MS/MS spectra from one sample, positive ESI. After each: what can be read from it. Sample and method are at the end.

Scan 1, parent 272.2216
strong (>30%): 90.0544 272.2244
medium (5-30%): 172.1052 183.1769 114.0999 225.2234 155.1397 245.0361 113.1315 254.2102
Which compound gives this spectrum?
Ion C15H30NO3+, likely [M+H]+ of C15H29NO3; structure open. Eluted at 359 s.

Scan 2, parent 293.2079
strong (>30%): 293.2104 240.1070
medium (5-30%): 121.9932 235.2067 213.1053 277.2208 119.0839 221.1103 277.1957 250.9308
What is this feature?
Ion formula probably C16H30NaO3+. Another ion of the same compound would help confirm this. Much of the strong signal is not assigned to this ion. Eluted at 359 s.

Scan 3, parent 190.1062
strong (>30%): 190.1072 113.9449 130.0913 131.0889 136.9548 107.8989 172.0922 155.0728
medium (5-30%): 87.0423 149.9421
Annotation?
Ion formula probably C8H16NO4+. This scan alone may not settle the call. Much of the strong signal is not assigned to this ion. Eluted at 359 s.

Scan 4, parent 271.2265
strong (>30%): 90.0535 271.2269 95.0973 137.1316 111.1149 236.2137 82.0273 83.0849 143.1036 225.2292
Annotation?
Ion formula probably C16H31O3+. This scan alone may not settle the call. Much of the strong signal is not assigned to this ion. Eluted at 362 s.

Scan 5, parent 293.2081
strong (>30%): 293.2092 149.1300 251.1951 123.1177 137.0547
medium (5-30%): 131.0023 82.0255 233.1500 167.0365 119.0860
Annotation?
Ion formula probably C16H30NaO3+. Another ion of the same compound would help confirm this. Eluted at 371 s.

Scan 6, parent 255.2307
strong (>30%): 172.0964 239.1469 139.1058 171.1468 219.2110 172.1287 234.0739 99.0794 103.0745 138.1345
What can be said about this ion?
Ion formula probably C16H31O2+. This scan alone may not settle the call. Much of the strong signal is not assigned to this ion. Eluted at 372 s.

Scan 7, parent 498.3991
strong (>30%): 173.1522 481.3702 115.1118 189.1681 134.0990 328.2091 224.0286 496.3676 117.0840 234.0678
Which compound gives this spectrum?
The ion is C25H56NO8+. This scan alone may not settle the call. Much of the strong signal is not assigned to this ion. Eluted at 374 s.

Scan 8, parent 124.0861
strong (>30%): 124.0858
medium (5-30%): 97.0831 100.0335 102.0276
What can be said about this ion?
Ion formula probably C6H10N3+. This scan alone may not settle the call. Eluted at 374 s.

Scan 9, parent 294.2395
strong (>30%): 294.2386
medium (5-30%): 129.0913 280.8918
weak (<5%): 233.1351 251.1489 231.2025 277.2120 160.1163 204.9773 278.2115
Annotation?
Ion formula probably C16H33NNaO2+. Another ion of the same compound would help confirm this. Eluted at 374 s.

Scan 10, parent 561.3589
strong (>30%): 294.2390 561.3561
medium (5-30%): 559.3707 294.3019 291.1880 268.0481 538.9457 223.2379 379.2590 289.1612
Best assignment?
No confident formula. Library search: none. Eluted at 375 s.

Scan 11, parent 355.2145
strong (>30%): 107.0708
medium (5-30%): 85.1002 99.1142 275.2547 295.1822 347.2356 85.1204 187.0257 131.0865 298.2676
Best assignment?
[M+H]+ of C16H34O6S; probably 2-(2-dodecoxyethoxy)ethyl hydrogen sulfate, CCCCCCCCCCCCOCCOCCOS(=O)(=O)O or a near isomer. Class: Organic sulfuric acids and derivatives. This scan alone may not settle the call. Confidence 0.71. Eluted at 377 s.
Ranked candidates for C16H34O6S [M+H]+: 2-(2-dodecoxyethoxy)ethyl hydrogen sulfate, CCCCCCCCCCCCOCCOCCOS(=O)(=O)O: 71%; not listed: 29%
Peaks: 85.1002 C6H13+; 107.0708 C4H11O3+; 131.0865 C10H11+; 187.0257 C4H11O6S+

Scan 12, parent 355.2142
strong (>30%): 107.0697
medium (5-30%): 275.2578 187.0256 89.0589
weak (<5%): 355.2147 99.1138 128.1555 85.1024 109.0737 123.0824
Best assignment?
[M+H]+ of C16H34O6S; probably 2-(2-dodecoxyethoxy)ethyl hydrogen sulfate, CCCCCCCCCCCCOCCOCCOS(=O)(=O)O or a near isomer. Class: Organic sulfuric acids and derivatives. Confidence 0.72. Eluted at 378 s.
Ranked candidates for C16H34O6S [M+H]+: 2-(2-dodecoxyethoxy)ethyl hydrogen sulfate, CCCCCCCCCCCCOCCOCCOS(=O)(=O)O: 72%; not listed: 28%
Peaks: 89.0589 C4H9O2+; 107.0697 C4H11O3+; 187.0256 C4H11O6S+; 275.2578 C16H35O3+; 355.2147 precursor

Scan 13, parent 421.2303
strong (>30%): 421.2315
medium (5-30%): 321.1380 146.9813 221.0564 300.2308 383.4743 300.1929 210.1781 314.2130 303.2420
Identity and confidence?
Ion formula probably C18H39NaO7P+. Eluted at 380 s.

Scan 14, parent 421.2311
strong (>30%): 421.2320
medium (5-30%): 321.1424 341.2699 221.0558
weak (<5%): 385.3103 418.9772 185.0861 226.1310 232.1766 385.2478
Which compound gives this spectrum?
Tentatively Tri(butoxyethyl)phosphate, CCCCOCCOP(=O)(OCCOCCCC)OCCOCCCC (C18H39O7P, [M+Na]+). Eluted at 381 s.

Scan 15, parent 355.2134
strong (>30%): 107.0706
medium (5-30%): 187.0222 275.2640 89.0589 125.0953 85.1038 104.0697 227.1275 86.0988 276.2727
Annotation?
Ion formula probably C16H35O6S+. This scan alone may not settle the call. Eluted at 381 s.

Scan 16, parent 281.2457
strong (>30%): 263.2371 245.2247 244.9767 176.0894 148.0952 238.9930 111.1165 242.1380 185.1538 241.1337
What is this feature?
The ion is C18H33O2+. This scan alone may not settle the call. Much of the strong signal is not assigned to this ion. Eluted at 384 s.

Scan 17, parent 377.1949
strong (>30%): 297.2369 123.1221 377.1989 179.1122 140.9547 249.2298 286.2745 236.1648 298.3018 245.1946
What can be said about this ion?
Ion formula probably C21H29O6+. The call may need more than this one scan. Much of the strong signal is not assigned to this ion. Eluted at 384 s.

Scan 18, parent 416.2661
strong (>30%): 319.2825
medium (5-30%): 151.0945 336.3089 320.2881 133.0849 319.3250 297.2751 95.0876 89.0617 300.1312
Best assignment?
Tentatively 2-[2-(2-dodecoxyethoxy)ethoxy]ethyl hydrogen sulfate, CCCCCCCCCCCCOCCOCCOCCOS(=O)(=O)O or a related isomer (C18H38O7S, [M+NH4]+). This scan alone may not settle the call. Confidence 0.58. Eluted at 386 s.
Ranked candidates for C18H38O7S [M+NH4]+: 2-[2-(2-dodecoxyethoxy)ethoxy]ethyl hydrogen sulfate, CCCCCCCCCCCCOCCOCCOCCOS(=O)(=O)O: 58%; not listed: 42%
Peaks: 133.0849 C6H13O3+; 319.2825 C18H39O4+

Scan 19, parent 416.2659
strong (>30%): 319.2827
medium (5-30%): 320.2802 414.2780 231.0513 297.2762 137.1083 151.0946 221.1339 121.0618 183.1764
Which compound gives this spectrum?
Ion formula probably C18H42NO7S+. This scan alone may not settle the call. Eluted at 388 s.

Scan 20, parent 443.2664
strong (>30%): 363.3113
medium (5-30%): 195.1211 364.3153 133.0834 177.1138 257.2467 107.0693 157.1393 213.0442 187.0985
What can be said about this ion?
[M+H]+ of C20H42O8S; probably CCCCCCCCCCCCOCCOCCOCCOCCOS(=O)(=O)O or a near isomer. Confidence 0.71. Eluted at 389 s.
Ranked candidates for C20H42O8S [M+H]+: CCCCCCCCCCCCOCCOCCOCCOCCOS(=O)(=O)O: 71%; not listed: 29%
Peaks: 107.0693 C4H11O3+; 213.0442 C6H13O6S+; 257.2467 C16H33O2+; 363.3113 C20H43O5+

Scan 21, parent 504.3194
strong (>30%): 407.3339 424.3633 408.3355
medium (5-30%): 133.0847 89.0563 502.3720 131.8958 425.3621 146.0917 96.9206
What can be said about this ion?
Tentatively C12-alkyl-5-ethoxy-sulfate, CCCCCCCCCCCCOCCOCCOCCOCCOCCOS(=O)(=O)O or a related isomer (C22H46O9S, [M+NH4]+). This scan alone may not settle the call. Confidence 0.54. Eluted at 395 s.
Ranked candidates for C22H46O9S [M+NH4]+: C12-alkyl-5-ethoxy-sulfate, CCCCCCCCCCCCOCCOCCOCCOCCOCCOS(=O)(=O)O: 54%; not listed: 46%
Peaks: 133.0847 C6H13O3+; 407.3339 C22H47O6+

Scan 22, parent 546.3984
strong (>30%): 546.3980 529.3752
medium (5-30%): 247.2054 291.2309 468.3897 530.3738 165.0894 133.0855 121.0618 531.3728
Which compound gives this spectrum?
Ion formula probably C29H56NO8+. Eluted at 400 s.

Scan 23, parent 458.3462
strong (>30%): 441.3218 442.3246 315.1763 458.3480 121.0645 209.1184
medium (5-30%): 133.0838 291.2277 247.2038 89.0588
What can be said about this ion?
Ion formula probably C25H48NO6+. This scan alone may not settle the call. Confidence 0.72. Eluted at 402 s.
Ranked candidates for C25H44O6 [M+NH4]+: CCCCCCCCCc1ccc(OCCOCCOCCOCCOCCO)cc1: 24%; CCCCCCCCCc1ccccc1OCCOCCOCCOCCOCCO: 4%; not listed: 72%
Peaks: 121.0645 C8H9O+; 209.1184 C12H17O3+; 247.2038 C17H27O+; 441.3218 C25H45O6+; 458.3480 precursor

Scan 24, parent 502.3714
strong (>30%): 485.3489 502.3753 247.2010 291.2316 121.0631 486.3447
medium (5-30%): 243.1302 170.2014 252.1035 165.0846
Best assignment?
Ion formula probably C27H52NO7+. This scan alone may not settle the call. Much of the strong signal is not assigned to this ion. Eluted at 403 s.

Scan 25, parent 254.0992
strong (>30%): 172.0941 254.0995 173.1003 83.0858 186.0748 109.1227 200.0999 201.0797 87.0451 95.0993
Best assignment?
Fragments with one fitting formula: 87.0451 C4H7O2+, 83.0858 C6H11+. No confident formula. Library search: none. Eluted at 405 s.

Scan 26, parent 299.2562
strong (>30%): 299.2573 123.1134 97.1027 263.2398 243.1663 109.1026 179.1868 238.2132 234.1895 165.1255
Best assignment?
Ion formula probably C18H35O3+. This scan alone may not settle the call. Much of the strong signal is not assigned to this ion. Eluted at 407 s.

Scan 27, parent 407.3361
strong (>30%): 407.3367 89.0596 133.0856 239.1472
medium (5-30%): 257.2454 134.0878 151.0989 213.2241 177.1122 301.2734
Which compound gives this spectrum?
Tentatively Laureth-5, CCCCCCCCCCCCOCCOCCOCCOCCOCCO or a related isomer (C22H46O6, [M+H]+). Class: Organooxygen compounds. Confidence 0.63. Eluted at 415 s.
Ranked candidates for C22H46O6 [M+H]+: Laureth-5, CCCCCCCCCCCCOCCOCCOCCOCCOCCO: 63%; CCCCCCCCCC(C)COCCOCCOCCOCCOCCO: 4%; CCCCCCCC(C)CCCOCCOCCOCCOCCOCCO: 3%; CCCCCCCCC(C)CCOCCOCCOCCOCCOCCO: 3%; CCCCCCC(C)CCCCOCCOCCOCCOCCOCCO: 3%; not listed: 24%
Peaks: 239.1472 C10H23O6+; 257.2454 C16H33O2+; 301.2734 C18H37O3+; 407.3367 precursor

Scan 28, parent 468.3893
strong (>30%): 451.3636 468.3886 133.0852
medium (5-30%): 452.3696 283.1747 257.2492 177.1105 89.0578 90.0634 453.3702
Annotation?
Ion C24H54NO7+, likely [M+NH4]+ of C24H50O7; structure open. This scan alone may not settle the call. Confidence 0.70. Eluted at 416 s.
Ranked candidates for C24H50O7 [M+NH4]+: Hexaethylene glycol monododecyl ether, CCCCCCCCCCCCOCCOCCOCCOCCOCCOCCO: 24%; CC(C)CC(C)CC(OCCOCCOCCOCCOCCOCCO)C(C)(C)C: 3%; not listed: 73%
Peaks: 257.2492 C16H33O2+; 283.1747 C12H27O7+; 451.3636 C24H51O7+; 468.3886 precursor

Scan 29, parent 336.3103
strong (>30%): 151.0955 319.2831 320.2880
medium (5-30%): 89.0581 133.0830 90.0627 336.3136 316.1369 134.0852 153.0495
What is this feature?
Tentatively Triethylene Glycol Monododecyl Ether, CCCCCCCCCCCCOCCOCCOCCO or a related isomer (C18H38O4, [M+NH4]+). This scan alone may not settle the call. Confidence 0.56. Eluted at 416 s.
Ranked candidates for C18H38O4 [M+NH4]+: Triethylene Glycol Monododecyl Ether, CCCCCCCCCCCCOCCOCCOCCO: 56%; not listed: 44%
Peaks: 151.0955 C6H15O4+; 319.2831 C18H39O4+; 336.3136 precursor

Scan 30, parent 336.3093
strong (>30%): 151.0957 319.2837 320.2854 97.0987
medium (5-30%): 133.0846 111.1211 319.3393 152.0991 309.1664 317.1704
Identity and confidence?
Ion formula probably C18H42NO4+. This scan alone may not settle the call. Much of the strong signal is not assigned to this ion. Eluted at 418 s.

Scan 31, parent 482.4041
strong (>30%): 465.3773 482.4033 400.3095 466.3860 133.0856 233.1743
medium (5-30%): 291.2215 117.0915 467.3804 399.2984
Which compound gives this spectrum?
The ion is C25H56NO7+. This scan alone may not settle the call. Eluted at 418 s.

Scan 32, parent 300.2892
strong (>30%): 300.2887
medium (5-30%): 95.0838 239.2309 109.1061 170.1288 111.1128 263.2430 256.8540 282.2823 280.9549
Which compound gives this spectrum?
Ion formula probably C18H38NO2+. Eluted at 418 s.

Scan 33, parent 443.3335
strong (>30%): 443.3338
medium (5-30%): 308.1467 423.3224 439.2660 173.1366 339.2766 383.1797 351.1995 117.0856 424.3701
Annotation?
The ion is C23H48NaO6+. Another ion of the same compound would help confirm this. Eluted at 419 s.

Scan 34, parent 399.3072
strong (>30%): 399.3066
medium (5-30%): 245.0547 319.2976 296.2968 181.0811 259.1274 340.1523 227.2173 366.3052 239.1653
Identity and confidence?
The ion is C21H44NaO5+. Another ion of the same compound would help confirm this. Eluted at 419 s.

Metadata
Source: Homo sapiens
Acquired on: maXis
Study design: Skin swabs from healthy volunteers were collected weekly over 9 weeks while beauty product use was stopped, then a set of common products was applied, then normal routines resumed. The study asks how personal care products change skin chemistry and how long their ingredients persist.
Method: C18 positive ESI, maXis Q-TOF
Material: skin swab, Arm
Treatment: personal products before study
Clinical group: healthy
Time: week 0
Project: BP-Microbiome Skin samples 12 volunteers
